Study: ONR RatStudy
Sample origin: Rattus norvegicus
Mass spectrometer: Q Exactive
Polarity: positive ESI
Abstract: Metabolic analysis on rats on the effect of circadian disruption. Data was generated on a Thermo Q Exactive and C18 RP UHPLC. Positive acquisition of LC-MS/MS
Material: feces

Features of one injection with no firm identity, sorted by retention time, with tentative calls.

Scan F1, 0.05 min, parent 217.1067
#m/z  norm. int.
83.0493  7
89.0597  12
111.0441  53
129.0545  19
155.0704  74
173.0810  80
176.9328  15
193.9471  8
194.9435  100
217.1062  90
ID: Best ion formula, uncertain: C10H17O5+. This scan alone may not settle the call.
Peaks: 83.0493 = C5H7O+ | 89.0597 = C4H9O2+ | 111.0441 = C6H7O2+ | 129.0545 = C6H9O3+ (loss of C4H8O2) | 155.0704 = C8H11O3+ (loss of C2H6O2) | 173.0810 = C8H13O4+ (loss of C2H4O) | 217.1062 = C10H17O5+ (precursor)

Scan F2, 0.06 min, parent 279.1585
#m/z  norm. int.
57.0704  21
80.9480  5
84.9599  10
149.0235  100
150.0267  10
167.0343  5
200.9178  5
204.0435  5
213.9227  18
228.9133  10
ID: C16H23O4+; most likely C16H22O4 as [M+H]+. No structure assigned. This scan alone may not settle the call.
Peaks: 57.0704 = C4H9+ | 149.0235 = C8H5O3+ | 167.0343 = C8H7O4+
Ranked candidates for C16H22O4 [M+H]+: Octyl hydrogen phthalate, CCCCCCCCOC(=O)c1ccccc1C(=O)O 0.20 | Diisobutyl phthalate, CC(C)COC(=O)c1ccccc1C(=O)OCC(C)C 0.08 | Dibutyl phthalate, CCCCOC(=O)c1ccccc1C(=O)OCCCC 0.04 | 2-Methyl butyl propyl phthalate, CCCOC(=O)c1ccccc1C(=O)OCC(C)CC 0.04 | other 0.64

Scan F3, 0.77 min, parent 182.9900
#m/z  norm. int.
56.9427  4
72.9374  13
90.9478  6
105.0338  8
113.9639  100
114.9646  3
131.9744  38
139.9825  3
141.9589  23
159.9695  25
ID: Likely inorganic or metal-containing ion.

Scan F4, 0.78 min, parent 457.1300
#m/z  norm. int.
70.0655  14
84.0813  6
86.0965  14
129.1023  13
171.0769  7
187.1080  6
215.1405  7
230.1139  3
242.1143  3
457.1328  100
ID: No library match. No formula scored well. Fragments with one fitting formula: 86.0965 C5H12N+, 84.0813 C5H10N+, 70.0655 C4H8N+.

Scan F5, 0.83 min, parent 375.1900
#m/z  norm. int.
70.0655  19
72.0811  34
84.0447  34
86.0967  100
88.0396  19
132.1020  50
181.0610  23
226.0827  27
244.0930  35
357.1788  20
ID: Tentatively Asn-Glu-Ile, CCC(C)C(NC(=O)C(CCC(=O)O)NC(=O)C(N)CC(N)=O)C(=O)O or a related isomer (C15H26N4O7, [M+H]+).
Peaks: 70.0655 = C4H8N+ | 72.0811 = C4H10N+ | 84.0447 = C4H6NO+ | 86.0967 = C5H12N+ | 88.0396 = C3H6NO2+ | 132.1020 = C6H14NO2+ | 181.0610 = C8H9N2O3+ | 226.0827 = C9H12N3O4+ | 244.0930 = C9H14N3O5+ | 357.1788 = C15H25N4O6+ (loss of H2O)
Ranked candidates for C15H26N4O7 [M+H]+: Asn-Glu-Ile, CCC(C)C(NC(=O)C(CCC(=O)O)NC(=O)C(N)CC(N)=O)C(=O)O 0.34 | Asn-Glu-Leu, CC(C)CC(NC(=O)C(CCC(=O)O)NC(=O)C(N)CC(N)=O)C(=O)O 0.03 | other 0.63

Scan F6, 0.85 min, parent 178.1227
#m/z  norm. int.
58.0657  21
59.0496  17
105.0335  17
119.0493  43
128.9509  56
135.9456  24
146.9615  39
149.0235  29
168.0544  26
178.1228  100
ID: Best ion formula, uncertain: C11H16NO+. This scan alone may not settle the call. Much of the strong signal is not assigned to this ion.

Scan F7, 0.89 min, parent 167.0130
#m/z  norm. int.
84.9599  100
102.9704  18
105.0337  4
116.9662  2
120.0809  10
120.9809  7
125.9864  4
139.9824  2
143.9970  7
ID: Likely calcium adduct ion: CaC5H7N2O2+.

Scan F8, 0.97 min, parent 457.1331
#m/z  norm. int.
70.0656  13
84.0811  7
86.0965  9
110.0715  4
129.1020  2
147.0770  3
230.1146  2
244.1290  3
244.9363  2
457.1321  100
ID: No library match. No formula scored well. Fragments with one fitting formula: 86.0965 C5H12N+, 84.0811 C5H10N+, 70.0656 C4H8N+.

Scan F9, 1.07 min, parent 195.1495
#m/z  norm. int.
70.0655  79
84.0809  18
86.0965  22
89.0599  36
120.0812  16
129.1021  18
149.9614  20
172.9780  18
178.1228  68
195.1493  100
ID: C11H19N2O+; most likely C11H15NO as [M+NH4]+. No structure assigned. This scan alone may not settle the call.
Peaks: 70.0655 = C4H8N+ | 84.0809 = C5H10N+ | 86.0965 = C5H12N+ | 120.0812 = C8H10N+ (loss of C3H9NO) | 129.1021 = C6H13N2O+ (loss of C5H6) | 178.1228 = C11H16NO+ (loss of NH3) | 195.1493 = C11H19N2O+ (precursor)

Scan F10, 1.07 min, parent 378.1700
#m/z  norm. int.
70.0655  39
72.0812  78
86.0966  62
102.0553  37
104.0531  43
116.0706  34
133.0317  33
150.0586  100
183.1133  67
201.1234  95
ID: Tentatively Glu-Val-Met, CSCCC(NC(=O)C(NC(=O)C(N)CCC(=O)O)C(C)C)C(=O)O or a related isomer (C15H27N3O6S, [M+H]+).
Peaks: 70.0655 = C4H8N+ | 72.0812 = C4H10N+ | 86.0966 = C5H12N+ | 102.0553 = C4H8NO2+ | 104.0531 = C4H10NS+ | 116.0706 = C5H10NO2+ | 133.0317 = C5H9O2S+ | 150.0586 = C5H12NO2S+ | 183.1133 = C9H15N2O2+ | 201.1234 = C9H17N2O3+
Ranked candidates for C15H27N3O6S [M+H]+: Glu-Val-Met, CSCCC(NC(=O)C(NC(=O)C(N)CCC(=O)O)C(C)C)C(=O)O 0.53 | other 0.47

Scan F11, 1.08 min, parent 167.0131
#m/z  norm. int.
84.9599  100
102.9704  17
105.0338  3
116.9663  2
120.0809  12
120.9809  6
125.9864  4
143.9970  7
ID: Likely calcium adduct ion: CaC5H7N2O2+.

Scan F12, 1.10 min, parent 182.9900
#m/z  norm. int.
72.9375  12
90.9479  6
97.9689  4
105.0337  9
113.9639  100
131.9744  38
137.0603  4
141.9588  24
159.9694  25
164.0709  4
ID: Likely inorganic or metal-containing ion. This scan alone may not settle the call.

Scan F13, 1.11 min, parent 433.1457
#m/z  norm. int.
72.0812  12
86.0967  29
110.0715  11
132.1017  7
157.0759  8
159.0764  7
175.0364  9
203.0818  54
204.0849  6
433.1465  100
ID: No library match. No formula scored well. Fragments with one fitting formula: 159.0764 C6H11N2O3+, 157.0759 C10H9N2+, 86.0967 C5H12N+, 72.0812 C4H10N+.

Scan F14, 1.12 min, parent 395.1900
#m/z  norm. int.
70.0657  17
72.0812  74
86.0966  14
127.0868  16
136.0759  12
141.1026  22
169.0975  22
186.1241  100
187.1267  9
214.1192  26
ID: Tentatively Asn-Val-Tyr, CC(C)C(NC(=O)C(N)CC(N)=O)C(=O)NC(Cc1ccc(O)cc1)C(=O)O or a related isomer (C18H26N4O6, [M+H]+).
Peaks: 70.0657 = C4H8N+ | 72.0812 = C4H10N+ | 86.0966 = C5H12N+ | 127.0868 = C6H11N2O+ | 136.0759 = C8H10NO+ | 141.1026 = C7H13N2O+ | 169.0975 = C8H13N2O2+ | 186.1241 = C8H16N3O2+ | 214.1192 = C9H16N3O3+
Ranked candidates for C18H26N4O6 [M+H]+: Asn-Val-Tyr, CC(C)C(NC(=O)C(N)CC(N)=O)C(=O)NC(Cc1ccc(O)cc1)C(=O)O 0.53 | Val-Asn-Tyr, CC(C)C(N)C(=O)NC(CC(N)=O)C(=O)NC(Cc1ccc(O)cc1)C(=O)O 0.04 | other 0.43

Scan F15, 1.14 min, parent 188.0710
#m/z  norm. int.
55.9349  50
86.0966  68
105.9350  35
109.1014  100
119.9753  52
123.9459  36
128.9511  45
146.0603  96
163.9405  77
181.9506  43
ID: The ion is C11H10NO2+. This scan alone may not settle the call. Much of the strong signal is not assigned to this ion.

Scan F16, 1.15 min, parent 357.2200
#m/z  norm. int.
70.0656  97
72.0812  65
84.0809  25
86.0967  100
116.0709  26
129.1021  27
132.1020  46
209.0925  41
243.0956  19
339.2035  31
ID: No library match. Formula candidates: C18H33N2O3S+ 0.35. Fragments with one fitting formula: 116.0709 C5H10NO2+, 86.0967 C5H12N+, 84.0809 C5H10N+, 72.0812 C4H10N+, 70.0656 C4H8N+.

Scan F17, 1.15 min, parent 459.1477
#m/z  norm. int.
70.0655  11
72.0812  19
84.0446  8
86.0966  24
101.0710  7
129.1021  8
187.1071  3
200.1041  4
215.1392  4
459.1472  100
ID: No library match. Formula candidates: C16H23N6O10+ 0.25. Fragments with one fitting formula: 101.0710 C4H9N2O+, 86.0966 C5H12N+, 84.0446 C4H6NO+, 72.0812 C4H10N+, 70.0655 C4H8N+.

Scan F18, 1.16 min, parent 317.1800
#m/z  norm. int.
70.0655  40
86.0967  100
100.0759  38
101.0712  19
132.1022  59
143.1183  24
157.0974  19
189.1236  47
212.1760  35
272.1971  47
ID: C13H25N4O5+; most likely C13H24N4O5 as [M+H]+. No structure assigned. This scan alone may not settle the call.
Peaks: 70.0655 = C4H8N+ | 86.0967 = C5H12N+ | 100.0759 = C5H10NO+ | 101.0712 = C4H9N2O+ | 132.1022 = C6H14NO2+ | 143.1183 = C7H15N2O+ | 157.0974 = C7H13N2O2+ | 189.1236 = C8H17N2O3+ | 212.1760 = C11H22N3O+

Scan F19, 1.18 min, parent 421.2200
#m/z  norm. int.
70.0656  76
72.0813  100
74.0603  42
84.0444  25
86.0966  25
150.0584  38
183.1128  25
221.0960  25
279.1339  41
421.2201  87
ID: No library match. No formula scored well. Fragments with one fitting formula: 86.0966 C5H12N+, 84.0444 C4H6NO+, 74.0603 C3H8NO+, 72.0813 C4H10N+, 70.0656 C4H8N+.

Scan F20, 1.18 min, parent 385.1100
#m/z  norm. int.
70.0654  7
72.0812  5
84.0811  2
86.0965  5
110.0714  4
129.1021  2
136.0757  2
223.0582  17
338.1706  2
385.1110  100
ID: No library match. No formula scored well. Precursor loses C6H10O5 to 223.0582. Fragments with one fitting formula: 86.0965 C5H12N+, 84.0811 C5H10N+, 72.0812 C4H10N+, 70.0654 C4H8N+.

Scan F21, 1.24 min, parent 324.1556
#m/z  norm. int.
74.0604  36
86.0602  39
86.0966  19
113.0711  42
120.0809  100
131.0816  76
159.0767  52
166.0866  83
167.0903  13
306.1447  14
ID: Tentatively Gly-Thr-Phe, CC(O)C(NC(=O)CN)C(=O)NC(Cc1ccccc1)C(=O)O or a related isomer (C15H21N3O5, [M+H]+). Class: Carboxylic acids and derivatives.
Peaks: 74.0604 = C3H8NO+ | 86.0602 = C4H8NO+ | 86.0966 = C5H12N+ | 113.0711 = C5H9N2O+ | 120.0809 = C8H10N+ | 131.0816 = C5H11N2O2+ | 159.0767 = C6H11N2O3+ | 166.0866 = C9H12NO2+ | 306.1447 = C15H20N3O4+ (loss of H2O)
Ranked candidates for C15H21N3O5 [M+H]+: Gly-Thr-Phe, CC(O)C(NC(=O)CN)C(=O)NC(Cc1ccccc1)C(=O)O 0.63 | Thr-Gly-Phe, CC(O)C(N)C(=O)NCC(=O)NC(Cc1ccccc1)C(=O)O 0.05 | other 0.32

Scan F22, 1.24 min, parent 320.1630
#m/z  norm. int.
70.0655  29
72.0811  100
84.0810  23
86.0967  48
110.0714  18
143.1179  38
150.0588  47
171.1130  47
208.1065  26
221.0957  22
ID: C13H26N3O4S+; most likely C13H25N3O4S as [M+H]+. No structure assigned.
Peaks: 70.0655 = C4H8N+ | 72.0811 = C4H10N+ | 84.0810 = C5H10N+ | 86.0967 = C5H12N+ | 110.0714 = C5H8N3+ | 143.1179 = C7H15N2O+ | 150.0588 = C5H12NO2S+ | 171.1130 = C8H15N2O2+ | 221.0957 = C8H17N2O3S+ (loss of C5H9NO)
Ranked candidates for C13H25N3O4S [M+H]+: Val-Ala-Met, CSCCC(NC(=O)C(C)NC(=O)C(N)C(C)C)C(=O)O 0.28 | other 0.72

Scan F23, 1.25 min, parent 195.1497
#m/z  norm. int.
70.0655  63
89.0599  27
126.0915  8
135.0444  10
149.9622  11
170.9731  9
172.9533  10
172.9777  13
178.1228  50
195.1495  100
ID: The ion is C11H19N2O+. This scan alone may not settle the call.
Peaks: 70.0655 = C4H8N+ | 126.0915 = C7H12NO+ (loss of C4H7N) | 178.1228 = C11H16NO+ (loss of NH3) | 195.1495 = C11H19N2O+ (precursor)

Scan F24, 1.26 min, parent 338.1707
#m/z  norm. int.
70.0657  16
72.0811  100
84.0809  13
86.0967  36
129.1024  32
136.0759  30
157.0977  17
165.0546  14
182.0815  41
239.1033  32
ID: Tentatively Val-Gly-Tyr, CC(C)C(N)C(=O)NCC(=O)NC(Cc1ccc(O)cc1)C(=O)O or a related isomer (C16H23N3O5, [M+H]+).
Peaks: 70.0657 = C4H8N+ | 72.0811 = C4H10N+ | 84.0809 = C5H10N+ | 86.0967 = C5H12N+ | 129.1024 = C6H13N2O+ | 136.0759 = C8H10NO+ | 157.0977 = C7H13N2O2+ | 165.0546 = C9H9O3+ | 182.0815 = C9H12NO3+ | 239.1033 = C11H15N2O4+ (loss of C5H9NO)
Ranked candidates for C16H23N3O5 [M+H]+: Val-Gly-Tyr, CC(C)C(N)C(=O)NCC(=O)NC(Cc1ccc(O)cc1)C(=O)O 0.34 | Gly-Val-Tyr, CC(C)C(NC(=O)CN)C(=O)NC(Cc1ccc(O)cc1)C(=O)O 0.08 | other 0.58

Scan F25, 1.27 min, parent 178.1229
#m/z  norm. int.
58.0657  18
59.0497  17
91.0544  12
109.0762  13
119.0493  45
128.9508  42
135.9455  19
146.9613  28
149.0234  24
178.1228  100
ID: Tentatively trimethyl(phenacyl)azanium, C[N+](C)(C)CC(=O)c1ccccc1 (C11H16NO, [M]+).

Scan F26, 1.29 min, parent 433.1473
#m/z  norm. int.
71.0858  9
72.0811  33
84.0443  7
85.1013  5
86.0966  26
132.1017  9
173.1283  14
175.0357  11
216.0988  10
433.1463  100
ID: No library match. No formula scored well. Fragments with one fitting formula: 86.0966 C5H12N+, 85.1013 C6H13+, 84.0443 C4H6NO+, 72.0811 C4H10N+, 71.0858 C5H11+.

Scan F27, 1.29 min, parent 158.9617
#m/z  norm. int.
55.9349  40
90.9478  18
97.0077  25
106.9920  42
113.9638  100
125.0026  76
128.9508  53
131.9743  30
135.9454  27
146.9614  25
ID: Likely inorganic or metal-containing ion.

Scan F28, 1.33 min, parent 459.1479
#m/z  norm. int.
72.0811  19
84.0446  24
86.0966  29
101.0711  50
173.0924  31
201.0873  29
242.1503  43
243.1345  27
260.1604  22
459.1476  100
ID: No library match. Formula candidates: C16H23N6O10+ 0.20. Fragments with one fitting formula: 101.0711 C4H9N2O+, 86.0966 C5H12N+, 84.0446 C4H6NO+, 72.0811 C4H10N+.

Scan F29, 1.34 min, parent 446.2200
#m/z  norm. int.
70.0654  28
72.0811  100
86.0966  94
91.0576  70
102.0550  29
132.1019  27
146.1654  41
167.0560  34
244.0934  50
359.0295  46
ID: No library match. No formula scored well. Fragments with one fitting formula: 146.1654 C7H20N3+, 102.0550 C4H8NO2+, 86.0966 C5H12N+, 72.0811 C4H10N+, 70.0654 C4H8N+.

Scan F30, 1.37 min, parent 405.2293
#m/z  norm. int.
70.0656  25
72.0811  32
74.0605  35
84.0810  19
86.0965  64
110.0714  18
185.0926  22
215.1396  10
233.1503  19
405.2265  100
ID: Tentatively CCCN1CC=C2C(C#N)(C#N)C(N)=C(C)C(c3ccc(C(=O)OC)cc3)C2(C)C1 (C24H28N4O2, [M+H]+). This scan alone may not settle the call.
Peaks: 70.0656 = C4H8N+ | 72.0811 = C4H10N+ | 74.0605 = C3H8NO+ | 84.0810 = C5H10N+ | 86.0965 = C5H12N+ | 110.0714 = C5H8N3+ | 405.2265 = C24H29N4O2+ (precursor)
Ranked candidates for C24H28N4O2 [M+H]+: CCCN1CC=C2C(C#N)(C#N)C(N)=C(C)C(c3ccc(C(=O)OC)cc3)C2(C)C1 0.54 | other 0.46
